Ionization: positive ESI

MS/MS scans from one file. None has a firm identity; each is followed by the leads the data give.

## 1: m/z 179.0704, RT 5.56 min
main peaks (over 20%): 91.0548 [C7H7+ (C3H4O3 lost)]; 161.0596 [C10H9O2+ (H2O lost)]; 79.0547 [C6H7+]
other peaks (up to 20%): 137.0596 [C8H9O2+ (C2H2O lost)]; 95.0857 [C7H11+ (C3O3 lost)]
ID: Ion C10H11O3+, likely [M+H]+ of C10H10O3; structure open.
Chance of each structure for C10H10O3 [M+H]+: Coniferyl aldehyde, COc1cc(C=CC=O)ccc1O (0.26) | none of these (0.74)

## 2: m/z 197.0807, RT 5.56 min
main peaks (over 20%): 105.0340 [C7H5O+ (C3H8O3 lost)]; 107.0860 [C8H11+ (C2H2O4 lost)]
other peaks (up to 20%): 91.0546 [C7H7+]; 81.0704 [C6H9+]; 169.1009; 119.0855 [C9H11+ (CH2O4 lost)]; 155.0856
ID: Best ion formula, uncertain: C10H13O4+.
Chance of each structure for C10H12O4 [M+H]+: dimethyl cyclohexa-1,4-diene-1,2-dicarboxylate, COC(=O)C1=C(C(=O)OC)CC=CC1 (0.04) | CCOC(=O)CC1(O)C=CC(=O)C=C1 (0.03) | 2,3-dihydroxypropyl benzoate, O=C(OCC(O)CO)c1ccccc1 (0.03) | none of these (0.90)

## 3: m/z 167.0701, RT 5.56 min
main peaks (over 20%): 123.0443 [C7H7O2+ (C2H4O lost)]; 152.0469 [C8H8O3+•]; 93.0340 [C6H5O+ (C3H6O2 lost)]; 106.0417 [C7H6O+•]; 151.0392 [C8H7O3+ (CH4 lost)]; 121.0287 [C7H5O2+ (C2H6O lost)]; 83.0497 [C5H7O+ (C4H4O2 lost)]
ID: Ion C9H11O3+, likely [M+H]+ of C9H10O3; structure open.
